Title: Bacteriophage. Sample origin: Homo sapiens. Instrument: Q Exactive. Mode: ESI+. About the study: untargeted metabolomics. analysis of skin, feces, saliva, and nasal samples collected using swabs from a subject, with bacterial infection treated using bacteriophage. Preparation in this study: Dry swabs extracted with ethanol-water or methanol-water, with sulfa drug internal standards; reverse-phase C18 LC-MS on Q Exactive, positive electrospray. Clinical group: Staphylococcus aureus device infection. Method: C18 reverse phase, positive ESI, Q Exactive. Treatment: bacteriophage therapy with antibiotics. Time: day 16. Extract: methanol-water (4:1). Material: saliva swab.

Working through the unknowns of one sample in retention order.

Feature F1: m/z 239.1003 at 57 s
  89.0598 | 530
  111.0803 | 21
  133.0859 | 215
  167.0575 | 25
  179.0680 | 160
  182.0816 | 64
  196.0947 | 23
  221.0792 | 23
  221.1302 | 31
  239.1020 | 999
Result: Small ions: 133.0859 C6H13O3+, 89.0598 C4H9O2+. Commonly read as 133.0859 (polyethylene glycol unit), 89.0598 (polyethylene glycol unit), though other structures fit. Tentative formulas, best first: C9H16N2NaO4+ (78% of fragment height). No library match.

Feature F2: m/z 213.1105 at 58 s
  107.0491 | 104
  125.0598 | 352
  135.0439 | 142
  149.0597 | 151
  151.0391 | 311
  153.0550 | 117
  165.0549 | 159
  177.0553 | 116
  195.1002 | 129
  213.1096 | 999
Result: Ion formula probably C9H18NaO4+. The call may need more than this one scan.

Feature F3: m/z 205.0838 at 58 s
  144.0806 | 46
  145.0648 | 140 (C10H9O+ (loss of H5NaO2))
  146.0598 | 270
  147.0416 | 734 (C7H8NaO2+ (loss of C3H6O))
  163.1111 | 52
  173.0594 | 50
  177.0553 | 49
  187.0284 | 43
  188.0705 | 344
  205.0828 | 999 (C10H14NaO3+ (precursor))
Result: Ion formula probably C10H14NaO3+. This scan alone may not settle the call.
Chance of each structure for C10H14O3 [M+Na]+: 2,2,6-trimethyl-7,7a-dihydro-3aH-1,3-benzodioxol-4-one, CC1=CC(=O)C2OC(C)(C)OC2C1 (6%); 2,2-dimethyl-4,4a,8,8a-tetrahydro-1,3-benzodioxin-5-one, CC1(C)OCC2C(=O)C=CCC2O1 (4%); 5-[(4S)-2,2-dimethyl-1,3-dioxolan-4-yl]penta-2,4-dienal, CC1(C)OCC(C=CC=CC=O)O1 (4%); 2,2,3a-trimethyl-4,7a-dihydro-1,3-benzodioxol-5-one, CC1(C)OC2C=CC(=O)CC2(C)O1 (3%); none of these (83%)

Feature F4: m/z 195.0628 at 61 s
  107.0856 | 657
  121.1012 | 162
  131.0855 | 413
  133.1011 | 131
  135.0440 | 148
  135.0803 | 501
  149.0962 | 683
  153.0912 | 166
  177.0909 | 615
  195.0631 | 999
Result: Formula: undetermined. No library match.

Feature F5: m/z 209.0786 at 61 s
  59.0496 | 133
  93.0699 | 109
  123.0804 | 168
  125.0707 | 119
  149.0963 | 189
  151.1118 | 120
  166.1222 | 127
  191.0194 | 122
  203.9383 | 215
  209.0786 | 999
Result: Small ions: 123.0804 C8H11O+, 93.0699 C7H9+, 59.0496 C3H7O+. Formula: undetermined. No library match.

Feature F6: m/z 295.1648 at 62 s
  86.0965 | 999 (C5H12N+)
  136.0757 | 76 (C8H10NO+ (loss of C7H13NO3))
  165.0550 | 63 (C9H9O3+ (loss of C6H14N2O))
  182.0812 | 129 (C9H12NO3+ (loss of C6H11NO))
  192.0995 | 63
  215.0595 | 24
  235.1055 | 439
  295.1663 | 33 (C15H23N2O4+ (precursor))
Result: [M+H]+ of C15H22N2O4; a weak lead is H-Leu-Tyr-OH, CC(C)CC(N)C(=O)NC(Cc1ccc(O)cc1)C(=O)O or something close to it. Class: Carboxylic acids and derivatives.
Chance of each structure for C15H22N2O4 [M+H]+: H-Leu-Tyr-OH, CC(C)CC(N)C(=O)NC(Cc1ccc(O)cc1)C(=O)O (63%); Ile-Tyr, CCC(C)C(N)C(=O)NC(Cc1ccc(O)cc1)C(=O)O (11%); none of these (26%)

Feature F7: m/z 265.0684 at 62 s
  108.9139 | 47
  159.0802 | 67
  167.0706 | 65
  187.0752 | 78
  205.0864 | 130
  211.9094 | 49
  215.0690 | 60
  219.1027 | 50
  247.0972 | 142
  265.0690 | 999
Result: Ion formula C11H14NaO6+; adduct and structure open. Another ion of the same compound would help confirm this.

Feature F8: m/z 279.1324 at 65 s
  71.0292 | 67
  81.8967 | 53
  110.0713 | 115
  123.0437 | 70 (C7H7O2+ (loss of C5H13N2NaO2))
  149.0231 | 227 (C8H5O3+ (loss of C4H15N2NaO))
  225.9605 | 51
  236.1258 | 154 (C11H19NNaO3+ (loss of HNCO))
  271.9250 | 61
  279.1326 | 999 (C12H20N2NaO4+ (precursor))
Result: Ion formula probably C12H20N2NaO4+. This scan alone may not settle the call.
Chance of each structure for C12H20N2O4 [M+Na]+: CC1CC(C(=O)NC(N)=O)(C(C)C(C)C)C(=O)O1 (17%); none of these (83%)

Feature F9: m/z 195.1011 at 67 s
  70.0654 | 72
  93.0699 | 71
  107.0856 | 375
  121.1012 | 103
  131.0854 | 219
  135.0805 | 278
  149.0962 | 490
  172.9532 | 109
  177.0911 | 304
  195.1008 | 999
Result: Mass differences fit H2O to 177.0911, CH2O2 to 149.0962, C2H4O2 to 135.0805, CH2O2 + H2O to 131.0854. Small ions: 149.0962 C10H13O+, 135.0805 C9H11O+, 131.0854 C10H11+, 121.1012 C9H13+, 107.0856 C8H11+, 93.0699 C7H9+, 70.0654 C4H8N+. Formula: undetermined. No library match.

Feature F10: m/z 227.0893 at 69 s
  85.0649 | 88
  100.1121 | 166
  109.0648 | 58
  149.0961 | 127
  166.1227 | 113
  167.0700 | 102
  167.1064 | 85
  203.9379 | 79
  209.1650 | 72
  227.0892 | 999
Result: Ion formula probably C9H16NaO5+. Another ion of the same compound would help confirm this.

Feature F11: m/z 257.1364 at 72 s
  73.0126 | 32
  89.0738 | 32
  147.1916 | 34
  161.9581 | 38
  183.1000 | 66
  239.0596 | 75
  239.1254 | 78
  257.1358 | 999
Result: Ion formula C11H22NaO5+; adduct and structure open. This scan alone may not settle the call.

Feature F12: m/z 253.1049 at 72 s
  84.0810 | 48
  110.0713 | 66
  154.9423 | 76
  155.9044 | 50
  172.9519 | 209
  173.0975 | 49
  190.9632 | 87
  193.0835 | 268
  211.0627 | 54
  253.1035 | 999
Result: Mass differences fit C2H4O2 to 193.0835. Small ions: 110.0713 C5H8N3+, 84.0810 C5H10N+. Commonly read as 110.0713 (histidine immonium), 84.0810 (lysine or pipecolate immonium), though other structures fit. Formula: undetermined. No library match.

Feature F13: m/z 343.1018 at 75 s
  81.0337 | 85 (C5H5O+)
  140.0467 | 107 (C7H8O3+•)
  155.0703 | 57 (C8H11O3+ (loss of C7H8O6))
  163.0759 | 60 (C10H11O2+ (loss of C5H8O7))
  181.0496 | 999 (C9H9O4+ (loss of C6H10O5))
  199.0622 | 57
  240.0743 | 47
  278.1720 | 54
  290.1961 | 51
  325.0923 | 108 (C15H17O8+ (loss of H2O))
Result: [M+H-H2O]+ of C15H20O10; a weak lead is COc1cc(C(=O)OCC2OC(O)C(O)C(O)C2O)cc(OC)c1O or something close to it. Class: Tannins.
Chance of each structure for C15H20O10 [M+H-H2O]+: COc1cc(C(=O)OCC2OC(O)C(O)C(O)C2O)cc(OC)c1O (57%); Benzoic acid + 1O, 2MeO, O-Hex, COc1cc(C(=O)OC2OC(CO)C(O)C(O)C2O)cc(OC)c1O (5%); none of these (38%)

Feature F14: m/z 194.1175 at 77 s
  56.9653 | 38
  58.0656 | 131 (C3H8N+ (loss of C8H8O2))
  107.0492 | 25 (C7H7O+ (loss of C4H9NO))
  135.0440 | 438 (C8H7O2+ (loss of C3H9N))
  148.0755 | 25 (C9H10NO+ (loss of C2H6O))
  150.0560 | 18 (C8H8NO2+ (loss of C3H8))
  170.9138 | 27
  188.9245 | 125
  189.0435 | 50
  194.1176 | 999 (C11H16NO2+ (precursor))
Result: [M]+ of C11H16NO2; a weak lead is (4-carboxyphenyl)methyl-trimethylazanium, C[N+](C)(C)Cc1ccc(C(=O)O)cc1 or something close to it.
Chance of each structure for C11H16NO2 [M]+: (4-carboxyphenyl)methyl-trimethylazanium, C[N+](C)(C)Cc1ccc(C(=O)O)cc1 (38%); (3-carboxyphenyl)methyl-trimethylazanium, C[N+](C)(C)Cc1cccc(C(=O)O)c1 (3%); none of these (59%)

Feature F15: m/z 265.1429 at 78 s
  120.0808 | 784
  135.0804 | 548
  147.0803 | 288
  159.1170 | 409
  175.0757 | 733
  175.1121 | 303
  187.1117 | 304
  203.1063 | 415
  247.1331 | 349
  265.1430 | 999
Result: Mass differences fit H2O to 247.1331. Small ions: 159.1170 C12H15+, 135.0804 C9H11O+, 120.0808 C8H10N+. Commonly read as 120.0808 (phenylalanine immonium), though other structures fit. Formula: undetermined. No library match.
